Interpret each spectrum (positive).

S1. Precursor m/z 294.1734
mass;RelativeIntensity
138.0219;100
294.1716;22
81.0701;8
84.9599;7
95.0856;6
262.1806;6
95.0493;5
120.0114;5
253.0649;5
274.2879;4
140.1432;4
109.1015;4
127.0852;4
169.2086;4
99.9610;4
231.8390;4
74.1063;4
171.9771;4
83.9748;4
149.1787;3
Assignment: Ranked ion formulas (unconfirmed): C13H28NO4S+ (score 0.46, explains 53%). By mass alone: 95.0856 C7H11+, 81.0701 C6H9+. It comes off at 4.2 min.

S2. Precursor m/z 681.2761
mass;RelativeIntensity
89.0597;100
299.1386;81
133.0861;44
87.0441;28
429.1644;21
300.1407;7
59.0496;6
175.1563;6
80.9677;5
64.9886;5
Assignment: By mass alone: 133.0861 C6H13O3+, 89.0597 C4H9O2+, 87.0441 C4H7O2+, 59.0496 C3H7O+. It comes off at 4.0 min.

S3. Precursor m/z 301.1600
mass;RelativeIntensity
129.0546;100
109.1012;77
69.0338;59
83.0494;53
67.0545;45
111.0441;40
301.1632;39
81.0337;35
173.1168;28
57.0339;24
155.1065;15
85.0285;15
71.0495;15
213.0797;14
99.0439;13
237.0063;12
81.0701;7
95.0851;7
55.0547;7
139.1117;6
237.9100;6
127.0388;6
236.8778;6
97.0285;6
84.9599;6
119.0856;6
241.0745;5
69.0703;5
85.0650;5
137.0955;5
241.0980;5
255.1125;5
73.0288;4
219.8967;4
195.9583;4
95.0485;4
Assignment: Ranked ion formulas (unconfirmed): C10H25N2O8+ (score 0.11, explains 90%). By mass alone: 139.1117 C9H15O+, 129.0546 C6H9O3+, 119.0856 C9H11+, 111.0441 C6H7O2+, 109.1012 C8H13+, 99.0439 C5H7O2+, 97.0285 C5H5O2+, 95.0851 C7H11+, 85.0650 C5H9O+, 85.0285 C4H5O2+, 83.0494 C5H7O+, 81.0701 C6H9+, 81.0337 C5H5O+, 71.0495 C4H7O+, 69.0703 C5H9+, 69.0338 C4H5O+, 67.0545 C5H7+, 57.0339 C3H5O+, 55.0547 C4H7+. It comes off at 3.1 min.

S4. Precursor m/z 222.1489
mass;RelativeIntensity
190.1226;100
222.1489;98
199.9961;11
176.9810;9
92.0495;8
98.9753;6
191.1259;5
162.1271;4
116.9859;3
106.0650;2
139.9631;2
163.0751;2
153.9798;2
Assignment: Tentative composition C13H20NO2+. A better scan would help confirm this. Estimated probability 0.82. It comes off at 3.0 min.
Annotated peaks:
  222.1489: precursor
  190.1226: C12H16NO+ (loss of CH4O)
  92.0495: C6H6N+

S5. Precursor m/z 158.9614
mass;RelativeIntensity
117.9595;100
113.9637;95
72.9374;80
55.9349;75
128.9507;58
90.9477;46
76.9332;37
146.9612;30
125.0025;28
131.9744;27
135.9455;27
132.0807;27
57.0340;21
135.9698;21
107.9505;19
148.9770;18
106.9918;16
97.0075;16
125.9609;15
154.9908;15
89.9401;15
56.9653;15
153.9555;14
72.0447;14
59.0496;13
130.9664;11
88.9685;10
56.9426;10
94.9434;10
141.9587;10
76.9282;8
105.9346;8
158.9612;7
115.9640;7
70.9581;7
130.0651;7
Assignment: Likely inorganic or metal-containing ion. Estimated probability 0.80. It comes off at 2.9 min.

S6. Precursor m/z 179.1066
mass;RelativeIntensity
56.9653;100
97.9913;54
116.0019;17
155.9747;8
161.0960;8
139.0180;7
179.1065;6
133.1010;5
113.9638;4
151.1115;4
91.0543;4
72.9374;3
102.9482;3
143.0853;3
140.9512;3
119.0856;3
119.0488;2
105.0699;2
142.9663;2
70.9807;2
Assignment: Composition C11H15O2+; not identified further. A better scan would help confirm this. Some main peaks are unassigned, so the spectrum may be mixed. It comes off at 2.8 min.

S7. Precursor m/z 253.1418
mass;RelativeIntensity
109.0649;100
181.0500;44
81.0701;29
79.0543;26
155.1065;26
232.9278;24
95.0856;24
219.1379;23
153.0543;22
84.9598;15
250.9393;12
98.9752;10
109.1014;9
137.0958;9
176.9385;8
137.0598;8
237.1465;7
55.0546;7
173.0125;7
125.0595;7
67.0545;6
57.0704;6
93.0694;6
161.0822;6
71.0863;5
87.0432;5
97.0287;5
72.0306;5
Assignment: Tentative composition C12H22NaO4+. A better scan would help confirm this. Estimated probability 0.66. It comes off at 4.0 min.
Annotated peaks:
  155.1065: C9H15O2+ (loss of C3H7NaO2)
  137.0958: C9H13O+
  137.0598: C8H9O2+
  125.0595: C7H9O2+
  109.1014: C8H13+
  109.0649: C7H9O+
  97.0287: C5H5O2+
  95.0856: C7H11+
  93.0694: C7H9+
  87.0432: C4H7O2+
  81.0701: C6H9+
  79.0543: C6H7+
  71.0863: C5H11+
  67.0545: C5H7+
  57.0704: C4H9+
  55.0546: C4H7+
Ranked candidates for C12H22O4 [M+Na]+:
  Dodecanedioic acid, O=C(O)CCCCCCCCCCC(=O)O: 14%
  not listed: 86%

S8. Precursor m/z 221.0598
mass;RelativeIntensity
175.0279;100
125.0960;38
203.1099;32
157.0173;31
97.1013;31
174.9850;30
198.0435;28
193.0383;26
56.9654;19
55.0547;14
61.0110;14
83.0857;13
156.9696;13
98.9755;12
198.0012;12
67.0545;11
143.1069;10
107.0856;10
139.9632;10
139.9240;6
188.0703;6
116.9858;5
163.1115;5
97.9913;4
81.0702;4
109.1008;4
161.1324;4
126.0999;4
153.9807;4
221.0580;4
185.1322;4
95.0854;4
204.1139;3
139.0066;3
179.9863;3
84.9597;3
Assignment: By mass alone: 83.0857 C6H11+, 67.0545 C5H7+, 55.0547 C4H7+. It comes off at 3.3 min.

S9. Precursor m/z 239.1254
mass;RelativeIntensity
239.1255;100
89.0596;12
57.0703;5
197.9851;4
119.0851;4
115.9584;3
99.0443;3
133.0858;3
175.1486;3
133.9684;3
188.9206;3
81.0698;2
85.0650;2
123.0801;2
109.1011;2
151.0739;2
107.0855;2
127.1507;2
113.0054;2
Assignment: C11H20NaO4+; most likely C11H20O4 as [M+Na]+. No structure assigned. Estimated probability 0.71. It comes off at 3.9 min.
Annotated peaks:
  239.1255: precursor
  151.0739: C7H12NaO2+ (loss of C4H8O2)
  133.0858: C6H13O3+
  123.0801: C8H11O+
  119.0851: C9H11+
  109.1011: C8H13+
  107.0855: C8H11+
  99.0443: C5H7O2+
  89.0596: C4H9O2+
  85.0650: C5H9O+
  81.0698: C6H9+
  57.0703: C4H9+
Ranked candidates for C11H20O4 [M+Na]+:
  Undecanedioic acid, O=C(O)CCCCCCCCCC(=O)O: 14%
  Dimethyl azelate, COC(=O)CCCCCCCC(=O)OC: 5%
  not listed: 81%

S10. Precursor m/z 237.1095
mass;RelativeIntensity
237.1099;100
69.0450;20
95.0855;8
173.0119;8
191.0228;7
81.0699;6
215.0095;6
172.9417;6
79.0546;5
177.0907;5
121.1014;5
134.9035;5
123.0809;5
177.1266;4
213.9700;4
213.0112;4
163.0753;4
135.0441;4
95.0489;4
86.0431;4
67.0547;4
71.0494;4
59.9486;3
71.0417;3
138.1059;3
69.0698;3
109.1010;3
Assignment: By mass alone: 123.0809 C8H11O+, 121.1014 C9H13+, 109.1010 C8H13+, 95.0855 C7H11+, 81.0699 C6H9+, 79.0546 C6H7+, 71.0494 C4H7O+, 69.0698 C5H9+, 69.0450 C3H5N2+, 67.0547 C5H7+. It comes off at 4.0 min.

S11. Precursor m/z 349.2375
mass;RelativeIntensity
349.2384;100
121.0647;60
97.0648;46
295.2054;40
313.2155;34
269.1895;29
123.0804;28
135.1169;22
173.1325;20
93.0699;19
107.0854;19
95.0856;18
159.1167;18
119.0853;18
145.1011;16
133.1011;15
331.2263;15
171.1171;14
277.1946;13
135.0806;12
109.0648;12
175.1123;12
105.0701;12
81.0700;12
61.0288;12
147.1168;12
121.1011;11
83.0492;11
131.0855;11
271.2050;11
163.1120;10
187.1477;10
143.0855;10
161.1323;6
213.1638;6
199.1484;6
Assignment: Tentatively 20beta-dihydrocorticosterone, CC12CCC(=O)C=C1CCC1C2C(O)CC2(C)C(C(O)CO)CCC12 (C21H32O4, [M+H]+). Likely class: Steroids and steroid derivatives. Estimated probability 0.53. It comes off at 3.9 min.
Annotated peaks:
  349.2384: precursor
  331.2263: C21H31O3+ (loss of H2O)
  313.2155: C21H29O2+ (loss of 2 H2O)
  295.2054: C21H27O+ (loss of 3 H2O)
  277.1946: C21H25+ (loss of H8O4)
  271.2050: C19H27O+ (loss of C2H6O3)
  269.1895: C19H25O+ (loss of C2H8O3)
  213.1638: C16H21+
  199.1484: C15H19+
  187.1477: C14H19+
  175.1123: C12H15O+
  173.1325: C13H17+
  171.1171: C13H15+
  163.1120: C11H15O+
  161.1323: C12H17+
  159.1167: C12H15+
  147.1168: C11H15+
  145.1011: C11H13+
  143.0855: C11H11+
  135.1169: C10H15+
  135.0806: C9H11O+
  133.1011: C10H13+
  131.0855: C10H11+
  123.0804: C8H11O+
  121.1011: C9H13+
  121.0647: C8H9O+
  119.0853: C9H11+
  109.0648: C7H9O+
  107.0854: C8H11+
  105.0701: C8H9+
  97.0648: C6H9O+
  95.0856: C7H11+
  93.0699: C7H9+
  83.0492: C5H7O+
  81.0700: C6H9+
  61.0288: C2H5O2+
Ranked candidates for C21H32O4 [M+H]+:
  20beta-dihydrocorticosterone, CC12CCC(=O)C=C1CCC1C2C(O)CC2(C)C(C(O)CO)CCC12: 53%
  CC12CCC3C(CCC4=CC(=O)CC(O)C43C)C1CCC2C(O)CO: 5%
  not listed: 42%

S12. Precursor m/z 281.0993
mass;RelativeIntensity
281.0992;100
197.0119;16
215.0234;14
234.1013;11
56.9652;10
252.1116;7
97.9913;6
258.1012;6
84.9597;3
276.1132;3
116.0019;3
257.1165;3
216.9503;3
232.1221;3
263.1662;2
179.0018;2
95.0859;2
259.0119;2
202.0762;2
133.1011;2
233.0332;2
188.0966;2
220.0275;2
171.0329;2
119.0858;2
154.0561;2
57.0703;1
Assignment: Tentative composition C10H13N6O4+. This spectrum alone may not be enough to confirm it. It comes off at 3.8 min.

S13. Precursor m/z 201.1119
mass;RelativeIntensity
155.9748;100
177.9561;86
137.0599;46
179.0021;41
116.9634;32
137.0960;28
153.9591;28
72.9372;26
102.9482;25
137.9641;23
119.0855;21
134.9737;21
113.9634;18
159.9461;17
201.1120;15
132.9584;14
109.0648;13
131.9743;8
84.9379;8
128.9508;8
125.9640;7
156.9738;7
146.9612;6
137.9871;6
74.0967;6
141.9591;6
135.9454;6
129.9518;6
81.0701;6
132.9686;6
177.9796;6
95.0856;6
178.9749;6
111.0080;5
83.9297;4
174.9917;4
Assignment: Tentative composition C10H17O4+. Some main peaks are unassigned, so the spectrum may be mixed. It comes off at 3.0 min.

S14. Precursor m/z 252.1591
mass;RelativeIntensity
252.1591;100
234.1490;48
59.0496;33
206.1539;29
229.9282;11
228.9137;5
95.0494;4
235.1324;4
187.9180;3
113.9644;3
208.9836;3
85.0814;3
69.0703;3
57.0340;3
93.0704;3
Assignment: Composition C14H22NO3+; not identified further. A better scan would help confirm this. Estimated probability 0.90. It comes off at 3.0 min.
Annotated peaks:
  252.1591: precursor
  235.1324: C14H19O3+ (loss of NH3)
  234.1490: C14H20NO2+ (loss of H2O)
  206.1539: C13H20NO+ (loss of CH2O2)
  95.0494: C6H7O+
  93.0704: C7H9+
  69.0703: C5H9+
  59.0496: C3H7O+
  57.0340: C3H5O+

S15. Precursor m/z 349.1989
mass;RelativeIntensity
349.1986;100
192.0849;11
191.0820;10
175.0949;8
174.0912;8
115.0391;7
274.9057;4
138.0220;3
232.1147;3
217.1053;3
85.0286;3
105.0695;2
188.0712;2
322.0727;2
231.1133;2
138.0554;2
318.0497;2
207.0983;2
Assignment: By mass alone: 138.0554 C7H8NO2+, 115.0391 C5H7O3+, 105.0695 C8H9+, 85.0286 C4H5O2+. It comes off at 4.0 min.

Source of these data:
Species: Mus musculus
Instrument: Q Exactive
Sample metadata: treatment: control (no sleep deprivation); strain: C57BL/6N; method: C18 reverse phase, positive mode, Q Exactive; extract: methanol-water (4:1); material: serum; health: healthy
Project: ONR Primary - plasma
MassIVE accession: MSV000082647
